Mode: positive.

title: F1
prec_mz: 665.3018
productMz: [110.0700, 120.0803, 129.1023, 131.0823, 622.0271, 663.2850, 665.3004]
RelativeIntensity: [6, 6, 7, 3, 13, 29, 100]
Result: By mass alone: 129.1023 C6H13N2O+, 120.0803 C8H10N+. Commonly read as 120.0803 (phenylalanine immonium), though other structures fit. No formula scored well. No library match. RT = 3.8 min

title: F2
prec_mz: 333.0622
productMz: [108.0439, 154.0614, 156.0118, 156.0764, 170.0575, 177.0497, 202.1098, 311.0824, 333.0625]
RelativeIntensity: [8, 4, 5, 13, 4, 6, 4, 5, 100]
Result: Likely Sulfadimethoxine, COc1cc(NS(=O)(=O)c2ccc(N)cc2)nc(OC)n1 or a close isomer (C12H14N4O4S, [M+Na]+). Likely class: Benzene and substituted derivatives. Estimated probability 0.72. RT = 3.9 min.
Ranked candidates for C12H14N4O4S [M+Na]+: Sulfadimethoxine, COc1cc(NS(=O)(=O)c2ccc(N)cc2)nc(OC)n1 35%; Sulfadoxine, COc1ncnc(NS(=O)(=O)c2ccc(N)cc2)c1OC 4%; none of these 61%
Annotated peaks: 108.0439 C6H6NO+; 156.0118 C6H6NO2S+ (C6H8N3NaO2 lost); 156.0764 C6H10N3O2+ (C6H4NNaO2S lost); 170.0575 C9H9NNaO+ (C3H5N3O3S lost); 177.0497 C6H8N3NaO2+•; 333.0625 C12H14N4NaO4S+ (precursor)

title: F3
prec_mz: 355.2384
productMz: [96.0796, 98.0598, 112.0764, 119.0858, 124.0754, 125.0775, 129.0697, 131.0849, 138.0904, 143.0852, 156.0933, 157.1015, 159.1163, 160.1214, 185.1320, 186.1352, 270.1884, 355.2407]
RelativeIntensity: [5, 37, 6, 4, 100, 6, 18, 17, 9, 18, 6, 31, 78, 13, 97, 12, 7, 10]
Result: Tentative composition C22H31N2O2+. Estimated probability 0.77. RT = 5.1 min.
Annotated peaks: 96.0796 C6H10N+; 98.0598 C5H8NO+; 119.0858 C9H11+; 124.0754 C7H10NO+; 129.0697 C10H9+; 131.0849 C10H11+; 138.0904 C8H12NO+; 143.0852 C11H11+; 157.1015 C12H13+ (C10H18N2O2 lost); 159.1163 C12H15+ (C10H16N2O2 lost); 185.1320 C14H17+ (C8H14N2O2 lost); 355.2407 C22H31N2O2+ (precursor)

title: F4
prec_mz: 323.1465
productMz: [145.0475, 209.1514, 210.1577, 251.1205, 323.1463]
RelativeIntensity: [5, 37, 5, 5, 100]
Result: Tentative composition C15H24NaO6+. This scan alone may not settle the call. Estimated probability 0.86. RT = 5.4 min.
Annotated peaks: 145.0475 C4H10NaO4+ (C11H14O2 lost); 209.1514 C11H22NaO2+ (C4H2O4 lost); 323.1463 C15H24NaO6+ (precursor)

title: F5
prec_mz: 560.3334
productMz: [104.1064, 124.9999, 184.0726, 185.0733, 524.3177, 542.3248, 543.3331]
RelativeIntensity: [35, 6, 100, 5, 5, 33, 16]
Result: Probably LPC 20:4;O, C28H50NO8P, as [M+H]+. Estimated probability 0.80. RT = 5.4 min.
Annotated peaks: 104.1064 C5H14NO+; 124.9999 C2H6O4P+; 184.0726 C5H15NO4P+; 542.3248 C28H49NO7P+ (H2O lost)

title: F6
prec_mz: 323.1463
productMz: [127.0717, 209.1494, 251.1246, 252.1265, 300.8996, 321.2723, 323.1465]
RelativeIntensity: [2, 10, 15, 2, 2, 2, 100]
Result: Tentative composition C15H24NaO6+. This scan alone may not settle the call. Estimated probability 0.86. RT = 5.4 min.
Annotated peaks: 127.0717 C5H12NaO2+ (C10H12O4 lost); 251.1246 C12H20NaO4+ (C3H4O2 lost); 323.1465 C15H24NaO6+ (precursor)

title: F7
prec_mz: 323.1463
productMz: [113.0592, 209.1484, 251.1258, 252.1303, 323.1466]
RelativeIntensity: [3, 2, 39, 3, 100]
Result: Ion C15H24NaO6+, likely [M+Na]+ of C15H24O6; structure open. RT = 5.5 min

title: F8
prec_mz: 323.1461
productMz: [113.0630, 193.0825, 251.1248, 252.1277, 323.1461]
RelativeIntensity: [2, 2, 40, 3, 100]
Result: Tentative composition C15H24NaO6+. Estimated probability 0.90. RT = 5.5 min.
Ranked candidates for C15H24O6 [M+Na]+: 2-[2-(2-prop-2-enoyloxypropoxy)propoxy]propyl prop-2-enoate, C=CC(=O)OCC(C)OCC(C)OCC(C)OC(=O)C=C 22%; C=CC(=O)OC(C)COCC(C)OCC(C)OC(=O)C=C 5%; C=CC(=O)OCCOCC(C)(C)COCCOC(=O)C=C 3%; none of these 70%
Annotated peaks: 193.0825 C9H14NaO3+ (C6H10O3 lost); 251.1248 C12H20NaO4+ (C3H4O2 lost); 323.1461 C15H24NaO6+ (precursor)

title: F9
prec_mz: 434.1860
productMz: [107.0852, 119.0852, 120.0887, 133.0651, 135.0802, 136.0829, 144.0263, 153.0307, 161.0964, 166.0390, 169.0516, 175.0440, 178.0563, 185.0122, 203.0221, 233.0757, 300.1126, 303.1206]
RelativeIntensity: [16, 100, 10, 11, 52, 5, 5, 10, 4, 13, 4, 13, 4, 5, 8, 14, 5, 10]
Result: By mass alone: 135.0802 C9H11O+, 119.0852 C9H11+, 107.0852 C8H11+. No formula scored well. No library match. RT = 5.7 min

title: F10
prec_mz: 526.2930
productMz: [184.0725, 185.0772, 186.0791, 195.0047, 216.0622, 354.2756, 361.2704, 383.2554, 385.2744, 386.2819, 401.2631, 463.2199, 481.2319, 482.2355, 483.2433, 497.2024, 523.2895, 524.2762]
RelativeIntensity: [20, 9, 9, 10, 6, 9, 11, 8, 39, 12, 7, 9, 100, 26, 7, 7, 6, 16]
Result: The ion is C27H45NO7P+. This scan alone may not settle the call. Estimated probability 0.97. RT = 6.2 min.
Annotated peaks: 184.0725 C5H15NO4P+; 195.0047 C5H8O6P+; 216.0622 C5H15NO6P+; 383.2554 C18H40O6P+ (C9H5NO lost); 386.2819 C21H41NO3P+ (C6H4O4 lost); 481.2319 C25H38O7P+ (C2H7N lost)

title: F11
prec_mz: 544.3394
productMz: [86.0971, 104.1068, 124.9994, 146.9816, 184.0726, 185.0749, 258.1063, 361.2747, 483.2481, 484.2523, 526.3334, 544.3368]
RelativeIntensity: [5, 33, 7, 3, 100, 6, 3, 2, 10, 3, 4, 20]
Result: Probably LPC 20:4, C28H50NO7P, as [M+H]+. Estimated probability 0.88. RT = 6.3 min.
Annotated peaks: 86.0971 C5H12N+; 104.1068 C5H14NO+; 124.9994 C2H6O4P+; 184.0726 C5H15NO4P+; 544.3368 C28H51NO7P+ (precursor)

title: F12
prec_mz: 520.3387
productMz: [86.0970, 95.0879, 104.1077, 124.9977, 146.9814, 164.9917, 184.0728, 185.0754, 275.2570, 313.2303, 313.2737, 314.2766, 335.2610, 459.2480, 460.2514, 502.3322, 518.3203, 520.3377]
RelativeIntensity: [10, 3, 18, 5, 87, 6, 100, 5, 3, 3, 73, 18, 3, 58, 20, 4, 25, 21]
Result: The ion is C26H51NO7P+. This scan alone may not settle the call. RT = 6.3 min

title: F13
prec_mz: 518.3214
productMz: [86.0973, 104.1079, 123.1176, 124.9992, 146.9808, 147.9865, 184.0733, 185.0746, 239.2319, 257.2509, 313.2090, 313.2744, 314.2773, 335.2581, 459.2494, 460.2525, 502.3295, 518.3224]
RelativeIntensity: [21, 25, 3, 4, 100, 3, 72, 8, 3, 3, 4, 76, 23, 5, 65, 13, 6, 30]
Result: A weak lead: LPC 16:0, C24H50NO7P, [M+Na]+. This scan alone may not settle the call. Estimated probability 0.61. RT = 6.3 min.
Annotated peaks: 146.9808 C2H5NaO4P+; 335.2581 C21H35O3+ (C3H15NNaO4P lost); 518.3224 C24H50NNaO7P+ (precursor)

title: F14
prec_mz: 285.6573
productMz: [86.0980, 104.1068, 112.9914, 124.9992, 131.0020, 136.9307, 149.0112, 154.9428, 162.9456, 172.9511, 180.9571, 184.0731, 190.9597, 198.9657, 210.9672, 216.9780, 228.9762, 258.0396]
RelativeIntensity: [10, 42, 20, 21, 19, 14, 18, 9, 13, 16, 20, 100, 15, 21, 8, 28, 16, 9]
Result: Reads as inorganic or metal-containing ion. This scan alone may not settle the call. Estimated probability 0.78. RT = 6.4 min

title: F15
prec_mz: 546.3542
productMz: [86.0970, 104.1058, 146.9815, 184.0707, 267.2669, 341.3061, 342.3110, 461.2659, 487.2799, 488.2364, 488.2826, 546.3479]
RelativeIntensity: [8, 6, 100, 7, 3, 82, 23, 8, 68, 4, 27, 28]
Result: Probably LPC 18:0, C26H54NO7P, as [M+Na]+. Estimated probability 0.77. RT = 6.9 min.
Annotated peaks: 86.0970 C5H12N+; 104.1058 C5H14NO+; 146.9815 C2H5NaO4P+; 341.3061 C24H39N+•; 487.2799 C23H45NaO7P+ (C3H9N lost); 546.3479 C26H54NNaO7P+ (precursor)

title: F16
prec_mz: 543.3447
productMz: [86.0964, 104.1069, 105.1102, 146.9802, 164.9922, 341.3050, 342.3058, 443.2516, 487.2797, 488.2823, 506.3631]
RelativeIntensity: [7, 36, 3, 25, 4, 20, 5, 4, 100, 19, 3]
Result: By mass alone: 104.1069 C5H14NO+, 86.0964 C5H12N+. Commonly read as 104.1069 (choline), though other structures fit. No formula scored well. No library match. RT = 7.1 min

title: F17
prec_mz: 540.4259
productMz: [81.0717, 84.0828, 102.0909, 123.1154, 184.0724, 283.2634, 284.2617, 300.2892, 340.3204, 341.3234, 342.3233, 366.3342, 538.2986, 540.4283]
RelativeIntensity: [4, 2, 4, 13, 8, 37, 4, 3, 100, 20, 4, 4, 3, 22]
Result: Ion C31H58NO6+, likely [M+H]+ of C31H57NO6; structure open. Likely class: Fatty Acyls. Estimated probability 0.81. RT = 7.3 min.
Ranked candidates for C31H57NO6 [M+H]+: CCCCCCCCCCCCCCCC(=O)OCCN1C(C)(C)CC(OC(=O)CCC(=O)O)CC1(C)C (in silico) 23%; none of these 77%
Annotated peaks: 102.0909 C5H12NO+; 283.2634 C18H35O2+; 340.3204 C21H42NO2+; 540.4283 C31H58NO6+ (precursor)

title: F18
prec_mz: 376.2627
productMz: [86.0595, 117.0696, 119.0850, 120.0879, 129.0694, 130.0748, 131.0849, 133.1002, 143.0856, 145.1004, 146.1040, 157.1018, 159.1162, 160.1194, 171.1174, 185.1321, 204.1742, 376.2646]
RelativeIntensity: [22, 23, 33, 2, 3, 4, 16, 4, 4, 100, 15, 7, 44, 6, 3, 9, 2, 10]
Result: Ion C26H34NO+, likely [M+H]+ of C26H33NO; structure open. Estimated probability 0.88. RT = 7.5 min.
Annotated peaks: 86.0595 C4H8NO+; 117.0696 C9H9+; 119.0850 C9H11+; 131.0849 C10H11+; 143.0856 C11H11+; 145.1004 C11H13+; 159.1162 C12H15+; 185.1321 C14H17+ (C12H17NO lost); 376.2646 C26H34NO+ (precursor)

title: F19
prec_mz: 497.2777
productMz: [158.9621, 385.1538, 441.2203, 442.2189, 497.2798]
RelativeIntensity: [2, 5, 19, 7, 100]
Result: Tentative composition C28H43NaO4P+. Another ion of the same compound would help confirm this. RT = 8.0 min

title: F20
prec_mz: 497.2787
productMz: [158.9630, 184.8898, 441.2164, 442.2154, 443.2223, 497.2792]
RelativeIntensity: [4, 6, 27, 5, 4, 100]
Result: Tentatively bis(2,4-ditert-butylphenyl) hydrogen phosphate, CC(C)(C)c1ccc(OP(=O)(O)Oc2ccc(C(C)(C)C)cc2C(C)(C)C)c(C(C)(C)C)c1 (C28H43O4P, [M+Na]+). Likely class: Organic phosphoric acids and derivatives. Another ion of the same compound would help confirm this. Estimated probability 0.51. RT = 8.0 min.
Annotated peaks: 441.2164 C24H35NaO4P+ (C4H8 lost); 497.2792 C28H43NaO4P+ (precursor)

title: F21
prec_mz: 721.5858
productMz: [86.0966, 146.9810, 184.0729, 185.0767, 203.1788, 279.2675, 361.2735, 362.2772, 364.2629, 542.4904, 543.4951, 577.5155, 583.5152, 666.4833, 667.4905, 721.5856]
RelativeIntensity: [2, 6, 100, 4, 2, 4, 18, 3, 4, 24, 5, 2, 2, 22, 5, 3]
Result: A weak lead: PC O-31:1, C39H78NO7P, [M+NH4]+. Estimated probability 0.54. RT = 8.1 min.
Annotated peaks: 184.0729 C5H15NO4P+; 279.2675 C19H35O+; 361.2735 C23H37O3+; 542.4904 C36H64NO2+ (C3H18NO5P lost); 721.5856 C39H82N2O7P+ (precursor)

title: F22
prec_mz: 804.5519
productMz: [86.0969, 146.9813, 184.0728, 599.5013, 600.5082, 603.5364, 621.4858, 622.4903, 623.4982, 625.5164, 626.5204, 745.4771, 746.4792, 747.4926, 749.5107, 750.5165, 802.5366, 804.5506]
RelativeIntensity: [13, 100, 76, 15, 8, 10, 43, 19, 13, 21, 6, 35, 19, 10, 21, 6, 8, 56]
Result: A weak lead: PC 36:4, C44H80NO8P, [M+Na]+. Estimated probability 0.59. RT = 8.5 min.
Annotated peaks: 86.0969 C5H12N+; 146.9813 C2H5NaO4P+; 603.5364 C42H69NO+•; 745.4771 C41H71NaO8P+ (C3H9N lost); 747.4926 C41H73NaO8P+ (C3H7N lost); 749.5107 C43H74O8P+ (CH6NNa lost); 804.5506 C44H80NNaO8P+ (precursor)

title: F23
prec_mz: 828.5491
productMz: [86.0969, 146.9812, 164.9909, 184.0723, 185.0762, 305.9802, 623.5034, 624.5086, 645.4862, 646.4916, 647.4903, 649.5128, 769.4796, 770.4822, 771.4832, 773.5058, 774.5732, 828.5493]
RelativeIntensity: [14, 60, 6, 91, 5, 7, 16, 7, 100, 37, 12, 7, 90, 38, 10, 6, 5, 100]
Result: Tentative composition C46H80NNaO8P+. Likely class: Glycerophospholipids. Estimated probability 0.89. RT = 8.6 min.
Annotated peaks: 86.0969 C5H12N+; 146.9812 C2H5NaO4P+; 164.9909 C2H7NaO5P+; 623.5034 C41H67O4+; 773.5058 C43H75NaO8P+ (C3H5N lost); 828.5493 C46H80NNaO8P+ (precursor)

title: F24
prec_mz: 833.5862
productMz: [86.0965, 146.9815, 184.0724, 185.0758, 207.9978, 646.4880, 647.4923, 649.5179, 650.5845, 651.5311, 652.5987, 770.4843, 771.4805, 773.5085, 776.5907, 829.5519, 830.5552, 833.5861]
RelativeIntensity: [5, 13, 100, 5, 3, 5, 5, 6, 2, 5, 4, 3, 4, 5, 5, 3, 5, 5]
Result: Probably PC 40:7, C48H82NO8P, as [M+H]+. The selected precursor is its M+1 isotope peak. Estimated probability 0.81. RT = 8.8 min

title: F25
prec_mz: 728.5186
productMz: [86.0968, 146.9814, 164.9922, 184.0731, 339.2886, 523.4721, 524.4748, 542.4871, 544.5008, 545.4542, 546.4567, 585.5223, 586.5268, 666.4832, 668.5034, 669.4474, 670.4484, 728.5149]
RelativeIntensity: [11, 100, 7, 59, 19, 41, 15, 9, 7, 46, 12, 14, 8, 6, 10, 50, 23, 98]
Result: Ion C38H76NNaO8P+, likely [M+Na]+ of C38H76NO8P; structure open. Estimated probability 0.71. RT = 9.2 min.
Annotated peaks: 86.0968 C5H12N+; 146.9814 C2H5NaO4P+; 164.9922 C2H7NaO5P+; 339.2886 C21H39O3+; 523.4721 C33H63O4+; 669.4474 C35H67NaO8P+ (C3H9N lost); 728.5149 C38H76NNaO8P+ (precursor)

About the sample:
Source: Mus musculus
MS platform: impact
Study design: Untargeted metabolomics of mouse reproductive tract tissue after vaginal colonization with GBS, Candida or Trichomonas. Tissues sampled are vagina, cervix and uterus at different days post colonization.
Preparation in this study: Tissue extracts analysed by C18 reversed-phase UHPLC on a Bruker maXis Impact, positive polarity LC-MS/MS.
This injection: method: C18 RP-UHPLC positive maXis Impact; material: vagina
MassIVE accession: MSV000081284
